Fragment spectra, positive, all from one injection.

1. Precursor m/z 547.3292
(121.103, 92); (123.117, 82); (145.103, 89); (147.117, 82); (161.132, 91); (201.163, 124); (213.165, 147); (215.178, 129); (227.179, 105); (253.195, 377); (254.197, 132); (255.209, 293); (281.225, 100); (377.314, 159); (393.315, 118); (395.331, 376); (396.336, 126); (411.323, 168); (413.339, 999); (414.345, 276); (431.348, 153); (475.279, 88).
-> C28H51O8S+; most likely C28H50O8S as [M+H]+. No structure assigned. Much of the strong signal is not assigned to this ion. tR 5.1 min.

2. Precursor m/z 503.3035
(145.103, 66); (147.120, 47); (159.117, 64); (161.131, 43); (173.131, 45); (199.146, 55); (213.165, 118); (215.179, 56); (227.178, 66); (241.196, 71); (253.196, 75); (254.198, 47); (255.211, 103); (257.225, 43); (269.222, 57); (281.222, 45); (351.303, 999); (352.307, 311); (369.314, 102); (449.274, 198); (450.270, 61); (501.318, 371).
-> Composition C26H47O7S+; not identified further. A better scan would help confirm this. Much of the strong signal is not assigned to this ion. tR 5.1 min.

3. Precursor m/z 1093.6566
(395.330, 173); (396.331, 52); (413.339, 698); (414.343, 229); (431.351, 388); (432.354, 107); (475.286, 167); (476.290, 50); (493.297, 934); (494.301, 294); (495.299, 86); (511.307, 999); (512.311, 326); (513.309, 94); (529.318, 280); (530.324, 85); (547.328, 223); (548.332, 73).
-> C56H101O16S2+; most likely C28H50O8S as [2M+H]+. No structure assigned. Another ion of the same compound would help confirm this. tR 5.1 min.
Peak formulas, by exact mass: 413.339 C28H45O2+

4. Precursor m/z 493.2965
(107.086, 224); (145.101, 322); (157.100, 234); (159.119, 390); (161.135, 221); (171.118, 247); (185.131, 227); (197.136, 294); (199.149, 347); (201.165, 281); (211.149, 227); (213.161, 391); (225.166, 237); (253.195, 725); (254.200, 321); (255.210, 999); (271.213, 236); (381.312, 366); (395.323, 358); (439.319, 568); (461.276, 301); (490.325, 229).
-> Tentative composition C28H45O5S+. Another ion of the same compound would help confirm this. tR 5.2 min.
Peak formulas, by exact mass: 107.086 C8H11+; 145.101 C11H13+; 157.100 C12H13+; 159.119 C9H19S+; 161.135 C9H21S+; 171.118 C10H19S+; 185.131 C14H17+; 197.136 C12H21S+; 199.149 C15H19+; 201.165 C15H21+; 225.166 C14H25S+; 253.195 C19H25+; 255.210 C19H27+; 381.312 C27H41O+

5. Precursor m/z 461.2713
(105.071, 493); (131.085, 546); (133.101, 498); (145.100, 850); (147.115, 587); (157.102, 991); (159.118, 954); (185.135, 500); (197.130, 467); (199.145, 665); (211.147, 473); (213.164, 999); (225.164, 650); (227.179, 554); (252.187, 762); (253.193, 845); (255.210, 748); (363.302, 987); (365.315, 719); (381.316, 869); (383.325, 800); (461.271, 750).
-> Precursor loses SO3 to 381.316. Fragments with one fitting formula: 133.101 C10H13+. Formula candidates: C27H41O4S+ (score 0.11, explains 85%). tR 5.3 min.

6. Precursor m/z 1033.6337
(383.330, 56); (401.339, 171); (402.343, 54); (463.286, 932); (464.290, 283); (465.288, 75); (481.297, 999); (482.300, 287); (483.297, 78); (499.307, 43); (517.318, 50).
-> Tentative composition C54H97O14S2+. tR 5.3 min.
Peak formulas, by exact mass: 401.339 C27H45O2+

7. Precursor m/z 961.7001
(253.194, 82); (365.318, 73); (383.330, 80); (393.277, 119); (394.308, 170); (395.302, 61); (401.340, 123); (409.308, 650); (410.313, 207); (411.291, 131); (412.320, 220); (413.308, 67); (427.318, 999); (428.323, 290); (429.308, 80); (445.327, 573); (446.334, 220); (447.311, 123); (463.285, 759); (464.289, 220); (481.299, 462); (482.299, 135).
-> Tentative composition C56H97O12+. A better scan would help confirm this. tR 5.3 min.
Peak formulas, by exact mass: 253.194 C19H25+; 365.318 C27H41+; 383.330 C27H43O+; 393.277 C27H37O2+; 395.302 C20H43O7+; 401.340 C27H45O2+; 409.308 C28H41O2+; 413.308 C27H41O3+; 427.318 C28H43O3+; 445.327 C28H45O4+; 447.311 C27H43O5+; 481.299 C23H45O10+

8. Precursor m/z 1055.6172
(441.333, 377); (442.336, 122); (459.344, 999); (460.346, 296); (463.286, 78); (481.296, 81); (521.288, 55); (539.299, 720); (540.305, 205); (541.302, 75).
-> Tentative composition C54H96NaO14S2+. tR 5.3 min.

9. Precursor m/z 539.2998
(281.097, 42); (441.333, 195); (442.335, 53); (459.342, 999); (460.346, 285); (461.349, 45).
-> C27H48NaO7S+; most likely C27H48O7S as [M+Na]+. No structure assigned. tR 5.4 min.
Peak formulas, by exact mass: 441.333 C27H46NaO3+ loss of H2O4S; 459.342 C27H48NaO4+ loss of SO3

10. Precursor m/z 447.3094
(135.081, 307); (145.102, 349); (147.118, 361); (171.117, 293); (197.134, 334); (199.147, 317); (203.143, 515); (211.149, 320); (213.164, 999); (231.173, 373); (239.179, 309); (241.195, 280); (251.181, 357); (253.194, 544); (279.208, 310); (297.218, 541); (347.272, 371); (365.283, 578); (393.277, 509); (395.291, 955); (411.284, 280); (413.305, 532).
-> Tentative composition C27H43O5+. tR 5.4 min.
Peak formulas, by exact mass: 135.081 C9H11O+; 145.102 C11H13+; 147.118 C11H15+; 171.117 C13H15+; 197.134 C15H17+; 199.147 C15H19+; 203.143 C14H19O+; 211.149 C16H19+; 213.164 C16H21+; 231.173 C16H23O+; 239.179 C18H23+; 241.195 C18H25+; 253.194 C19H25+; 297.218 C21H29O+; 347.272 C26H35+; 365.283 C26H37O+ loss of CH6O4; 393.277 C27H37O2+ loss of 3 H2O

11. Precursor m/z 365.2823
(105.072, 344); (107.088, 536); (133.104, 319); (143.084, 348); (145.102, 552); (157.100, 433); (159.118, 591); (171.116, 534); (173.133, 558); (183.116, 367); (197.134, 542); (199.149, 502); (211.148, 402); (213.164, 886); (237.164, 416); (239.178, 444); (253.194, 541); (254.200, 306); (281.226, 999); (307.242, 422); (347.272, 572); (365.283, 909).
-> Tentative composition C26H37O+. Another ion of the same compound would help confirm this. tR 5.5 min.
Peak formulas, by exact mass: 143.084 C11H11+; 145.102 C11H13+; 157.100 C12H13+; 171.116 C13H15+; 173.133 C13H17+; 183.116 C14H15+; 199.149 C15H19+; 211.148 C16H19+; 213.164 C16H21+; 237.164 C18H21+; 239.178 C18H23+; 253.194 C19H25+; 281.226 C21H29+ loss of C5H8O; 307.242 C23H31+ loss of C3H6O; 347.272 C26H35+ loss of H2O; 365.283 precursor

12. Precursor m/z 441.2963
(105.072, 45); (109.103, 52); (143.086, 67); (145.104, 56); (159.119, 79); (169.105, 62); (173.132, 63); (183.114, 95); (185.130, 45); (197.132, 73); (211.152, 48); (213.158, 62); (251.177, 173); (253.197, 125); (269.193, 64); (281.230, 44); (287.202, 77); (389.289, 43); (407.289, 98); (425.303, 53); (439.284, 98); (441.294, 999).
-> Fragments with one fitting formula: 173.132 C13H17+. tR 5.6 min.

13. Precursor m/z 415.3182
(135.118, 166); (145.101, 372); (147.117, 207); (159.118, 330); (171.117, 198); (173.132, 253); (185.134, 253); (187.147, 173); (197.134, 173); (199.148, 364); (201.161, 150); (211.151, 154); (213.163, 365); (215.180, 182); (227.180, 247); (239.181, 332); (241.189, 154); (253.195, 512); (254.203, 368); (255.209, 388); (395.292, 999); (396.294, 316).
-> Composition C27H43O3+; not identified further. Likely class: Steroids and steroid derivatives. tR 5.6 min.
Peak formulas, by exact mass: 135.118 C10H15+; 145.101 C11H13+; 147.117 C11H15+; 159.118 C12H15+; 171.117 C13H15+; 173.132 C13H17+; 185.134 C14H17+; 187.147 C14H19+; 197.134 C15H17+; 199.148 C15H19+; 213.163 C16H21+; 215.180 C16H23+; 227.180 C17H23+; 239.181 C18H23+; 253.195 C19H25+; 255.209 C19H27+

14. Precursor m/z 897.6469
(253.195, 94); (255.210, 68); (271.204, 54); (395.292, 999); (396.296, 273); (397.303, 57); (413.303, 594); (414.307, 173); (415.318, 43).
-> Tentative composition C54H89O10+. Likely class: Steroids and steroid derivatives. tR 5.6 min.
Ranked candidates for C27H44O5 [2M+H]+: CC1CCC(C(C)C2CCC3C4C(O)CC5CC(O)CCC5(C)C4CC(O)C23C)OC1=O: 0.08; CC(=CCCC(C)C1CCC2C3C(O)CC4CC(O)CCC4(C)C3CC(O)C12C)C(=O)O: 0.07; none of these: 0.85
Peak formulas, by exact mass: 253.195 C19H25+; 255.210 C19H27+; 271.204 C19H27O+; 395.292 C27H39O2+; 413.303 C27H41O3+; 415.318 C27H43O3+

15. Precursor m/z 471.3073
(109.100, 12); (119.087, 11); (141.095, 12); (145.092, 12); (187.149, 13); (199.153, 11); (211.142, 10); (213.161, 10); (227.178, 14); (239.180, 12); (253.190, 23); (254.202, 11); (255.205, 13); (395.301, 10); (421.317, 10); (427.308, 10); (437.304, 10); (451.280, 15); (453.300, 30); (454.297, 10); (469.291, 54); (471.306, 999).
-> Tentative composition C27H44NaO5+. A better scan would help confirm this. tR 5.6 min.

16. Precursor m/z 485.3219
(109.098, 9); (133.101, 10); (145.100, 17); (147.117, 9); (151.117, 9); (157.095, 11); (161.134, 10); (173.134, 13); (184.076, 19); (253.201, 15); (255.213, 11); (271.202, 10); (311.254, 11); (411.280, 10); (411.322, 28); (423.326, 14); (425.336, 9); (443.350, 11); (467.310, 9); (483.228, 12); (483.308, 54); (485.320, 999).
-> Precursor loses H2O to 467.310, C2H2O3 to 411.322. Fragments with one fitting formula: 147.117 C11H15+, 133.101 C10H13+. tR 5.9 min.

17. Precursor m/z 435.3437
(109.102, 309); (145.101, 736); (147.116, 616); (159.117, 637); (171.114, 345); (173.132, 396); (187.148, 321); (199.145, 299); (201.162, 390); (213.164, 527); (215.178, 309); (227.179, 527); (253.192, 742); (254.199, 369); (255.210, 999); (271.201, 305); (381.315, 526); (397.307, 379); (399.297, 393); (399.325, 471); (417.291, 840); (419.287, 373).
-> Tentative composition C27H47O4+. Another ion of the same compound would help confirm this. tR 6.0 min.
Peak formulas, by exact mass: 109.102 C8H13+; 145.101 C11H13+; 147.116 C11H15+; 159.117 C12H15+; 173.132 C13H17+; 187.148 C14H19+; 201.162 C15H21+; 213.164 C16H21+; 215.178 C16H23+; 227.179 C17H23+; 381.315 C27H41O+ loss of 3 H2O; 399.325 C27H43O2+ loss of 2 H2O

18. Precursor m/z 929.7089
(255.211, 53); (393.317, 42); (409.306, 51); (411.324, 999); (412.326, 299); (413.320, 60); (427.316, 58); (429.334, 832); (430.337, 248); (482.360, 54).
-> Tentative composition C56H97O10+. Likely class: Steroids and steroid derivatives. tR 6.0 min.
Ranked candidates for C28H48O5 [2M+H]+: COC(=O)C(C)CCCC(C)C1CCC2C3C(O)CC4CC(O)CCC4(C)C3CC(O)C12C: 0.14; none of these: 0.86
Peak formulas, by exact mass: 255.211 C19H27+; 409.306 C28H41O2+; 411.324 C28H43O2+; 413.320 C31H41+; 427.316 C28H43O3+; 429.334 C28H45O3+

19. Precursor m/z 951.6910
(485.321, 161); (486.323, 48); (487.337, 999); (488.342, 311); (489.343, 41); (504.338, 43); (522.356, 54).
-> Tentative composition C56H96NaO10+. Another ion of the same compound would help confirm this. tR 6.0 min.

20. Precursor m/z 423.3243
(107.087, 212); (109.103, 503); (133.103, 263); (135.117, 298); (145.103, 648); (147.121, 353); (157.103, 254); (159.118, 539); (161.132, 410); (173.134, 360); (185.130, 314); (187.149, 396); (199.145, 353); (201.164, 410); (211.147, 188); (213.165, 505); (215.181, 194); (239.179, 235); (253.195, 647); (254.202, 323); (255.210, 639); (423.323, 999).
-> Tentative composition C27H44NaO2+. Another ion of the same compound would help confirm this. tR 6.1 min.
Peak formulas, by exact mass: 135.117 C10H15+; 159.118 C12H15+; 161.132 C12H17+; 187.149 C14H19+; 201.164 C15H21+; 213.165 C16H21+; 423.323 precursor

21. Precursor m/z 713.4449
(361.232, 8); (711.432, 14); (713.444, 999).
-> Tentative composition C36H66NaO12+. Another ion of the same compound would help confirm this. tR 6.1 min.

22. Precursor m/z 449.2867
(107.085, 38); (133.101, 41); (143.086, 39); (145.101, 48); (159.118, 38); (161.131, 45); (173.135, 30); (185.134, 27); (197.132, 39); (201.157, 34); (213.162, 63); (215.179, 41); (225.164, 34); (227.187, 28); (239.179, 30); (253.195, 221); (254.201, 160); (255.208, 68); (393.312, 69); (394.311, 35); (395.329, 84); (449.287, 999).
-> Tentative composition C24H42NaO6+. Another ion of the same compound would help confirm this. tR 6.2 min.
Peak formulas, by exact mass: 107.085 C8H11+; 133.101 C10H13+; 143.086 C11H11+; 145.101 C11H13+; 159.118 C12H15+; 185.134 C14H17+; 197.132 C15H17+; 215.179 C16H23+; 225.164 C17H21+; 449.287 precursor

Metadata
Source given for the study: animalia
Acquired on: maXis
Preparation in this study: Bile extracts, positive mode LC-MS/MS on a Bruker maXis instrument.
Method: positive mode LC-MS/MS, maXis
Material: bile
Project: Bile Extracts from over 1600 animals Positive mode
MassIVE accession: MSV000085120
